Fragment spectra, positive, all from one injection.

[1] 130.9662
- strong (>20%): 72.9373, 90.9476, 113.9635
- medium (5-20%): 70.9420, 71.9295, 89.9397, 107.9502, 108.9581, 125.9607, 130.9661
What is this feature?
Reads as inorganic or metal-containing ion. Eluted at 1.9 min.

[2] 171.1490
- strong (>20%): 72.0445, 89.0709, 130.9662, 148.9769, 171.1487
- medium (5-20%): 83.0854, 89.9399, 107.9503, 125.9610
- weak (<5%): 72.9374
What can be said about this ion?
Ion formula probably C9H19N2O+. Some main peaks are unassigned, so the spectrum may be mixed. Eluted at 1.9 min.

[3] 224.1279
- strong (>20%): 55.0546 [C4H7+], 101.0597 [C5H9O2+], 126.0546 [C6H8NO2+], 157.0603
- medium (5-20%): 82.0655 [C5H8N+], 97.0284 [C5H5O2+], 111.0121, 114.0547 [C5H8NO2+], 129.0661
- weak (<5%): 90.9770
Annotation?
Ion formula probably C12H18NO3+. Another ion of the same compound would help confirm this. Eluted at 1.9 min.

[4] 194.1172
- strong (>20%): 135.0438 [C8H7O2+], 194.1172 [C11H16NO2+ (precursor)]
- medium (5-20%): 58.0655 [C3H8N+]
- weak (<5%): 107.0488, 111.9685, 136.0473
Which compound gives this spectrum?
Tentatively (4-carboxyphenyl)methyl-trimethylazanium, C[N+](C)(C)Cc1ccc(C(=O)O)cc1 (C11H16NO2, [M]+). Eluted at 2.0 min.
Ranked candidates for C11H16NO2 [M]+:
  (4-carboxyphenyl)methyl-trimethylazanium, C[N+](C)(C)Cc1ccc(C(=O)O)cc1, p=0.58
  (3-carboxyphenyl)methyl-trimethylazanium, C[N+](C)(C)Cc1cccc(C(=O)O)c1, p=0.06
  other, p=0.36

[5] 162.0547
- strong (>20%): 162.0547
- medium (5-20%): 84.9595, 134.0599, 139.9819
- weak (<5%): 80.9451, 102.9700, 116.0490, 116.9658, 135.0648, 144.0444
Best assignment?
Ion formula probably C9H8NO2+. Eluted at 2.0 min.

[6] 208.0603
- strong (>20%): 149.0601 [C9H9O2+], 162.0546 [C9H8NO2+]
- medium (5-20%): 84.9598
- weak (<5%): 69.9565, 126.9647, 128.0603, 143.9972, 163.0361, 179.8492
Annotation?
Likely formula C10H9NO4 ([M+H]+, ion C10H10NO4+). Eluted at 2.0 min.

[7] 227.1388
- strong (>20%): 157.0605 [C6H9N2O3+]
- medium (5-20%): 97.0283 [C5H5O2+], 126.0547 [C6H8NO2+], 129.0657 [C5H9N2O2+]
- weak (<5%): 55.0545, 86.0598, 101.0595 [C5H9O2+], 114.0548 [C5H8NO2+], 158.0636, 227.1393 [C11H19N2O3+ (precursor)]
Best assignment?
Tentatively pentobarbital, CCCC(C)C1(CC)C(=O)NC(=O)NC1=O (C11H18N2O3, [M+H]+). Eluted at 2.0 min.
Ranked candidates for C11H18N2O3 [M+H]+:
  pentobarbital, CCCC(C)C1(CC)C(=O)NC(=O)NC1=O, p=0.62
  Amobarbital, CCC1(CCC(C)C)C(=O)N=C(O)NC1=O, p=0.14
  5-ethyl-5-pentan-3-yl-1,3-diazinane-2,4,6-trione, CCC(CC)C1(CC)C(=O)NC(=O)NC1=O, p=0.08
  other, p=0.16

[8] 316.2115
- strong (>20%): 102.0911 [C5H12NO+], 123.1165 [C9H15+], 316.2111 [C16H30NO5+ (precursor)]
- weak (<5%): 59.0777, 177.8053
What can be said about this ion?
Likely formula C16H29NO5 ([M+H]+, ion C16H30NO5+). A better scan would help confirm this. Eluted at 2.1 min.

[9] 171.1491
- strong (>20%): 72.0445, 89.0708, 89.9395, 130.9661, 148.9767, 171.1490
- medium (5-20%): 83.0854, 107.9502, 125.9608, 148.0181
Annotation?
Ion formula probably C9H19N2O+. Some main peaks are unassigned, so the spectrum may be mixed. Eluted at 2.2 min.

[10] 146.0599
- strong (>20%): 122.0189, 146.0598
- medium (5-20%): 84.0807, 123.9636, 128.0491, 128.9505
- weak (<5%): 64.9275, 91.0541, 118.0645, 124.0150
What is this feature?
Ion formula C9H8NO+; adduct and structure open. Eluted at 2.3 min.

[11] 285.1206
- strong (>20%): 255.1095 [C13H16N2NaO2+], 285.1217 [C14H18N2NaO3+ (precursor)]
- medium (5-20%): 51.9097, 58.9054, 59.9887, 73.9515, 84.0803 [C5H10N+], 101.0597 [C5H9O2+], 127.9890, 186.0909 [C12H12NO+]
What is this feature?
Likely formula C14H18N2O3 ([M+Na]+, ion C14H18N2NaO3+). A better scan would help confirm this. Eluted at 2.3 min.

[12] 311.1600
- strong (>20%): 211.1069 [C10H15N2O3+], 311.1581 [C15H23N2O5+ (precursor)]
- medium (5-20%): 101.0597 [C5H9O2+]
- weak (<5%): 55.0546 [C4H7+], 70.0652 [C4H8N+], 74.0009, 83.0489 [C5H7O+], 233.0571, 249.0460
What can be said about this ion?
Ion formula probably C15H23N2O5+. A better scan would help confirm this. Eluted at 2.3 min.

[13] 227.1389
- strong (>20%): 157.0604 [C6H9N2O3+]
- medium (5-20%): 97.0284 [C5H5O2+], 114.0548 [C5H8NO2+], 126.0549 [C6H8NO2+], 129.0654 [C5H9N2O2+]
- weak (<5%): 86.0600 [C4H8NO+], 86.0962, 103.8730, 158.0639, 227.1382 [C11H19N2O3+ (precursor)]
What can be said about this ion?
Tentatively pentobarbital, CCCC(C)C1(CC)C(=O)NC(=O)NC1=O (C11H18N2O3, [M+H]+). Eluted at 2.3 min.
Ranked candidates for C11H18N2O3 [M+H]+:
  pentobarbital, CCCC(C)C1(CC)C(=O)NC(=O)NC1=O, p=0.61
  Amobarbital, CCC1(CCC(C)C)C(=O)N=C(O)NC1=O, p=0.14
  5-ethyl-5-pentan-3-yl-1,3-diazinane-2,4,6-trione, CCC(CC)C1(CC)C(=O)NC(=O)NC1=O, p=0.08
  other, p=0.17

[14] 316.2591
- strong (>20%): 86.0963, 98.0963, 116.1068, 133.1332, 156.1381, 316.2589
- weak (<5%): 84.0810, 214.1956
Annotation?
Candidate ion formulas, none certain: C16H34N3O3+, score 0.84. If right, neutral C16H33N3O3, [M+H]+. Under C16H34N3O3+: peaks explained: 156.1381 C9H18NO+, 133.1332 C6H17N2O+, 116.1068 C6H14NO+, 98.0963 C6H12N+, 86.0963 C5H12N+, 84.0810 C5H10N+. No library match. Eluted at 2.3 min.

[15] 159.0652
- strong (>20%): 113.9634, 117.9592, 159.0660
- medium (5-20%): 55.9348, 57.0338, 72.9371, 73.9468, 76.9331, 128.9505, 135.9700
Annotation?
Ion formula probably C7H11O4+. A better scan would help confirm this. Eluted at 2.3 min.

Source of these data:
Sample origin: Rattus
Instrument: Q Exactive
Preparation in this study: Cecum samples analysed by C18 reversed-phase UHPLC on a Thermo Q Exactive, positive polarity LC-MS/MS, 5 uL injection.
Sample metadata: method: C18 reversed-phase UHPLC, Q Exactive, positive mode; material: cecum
Title: SEED - Rat Cecum
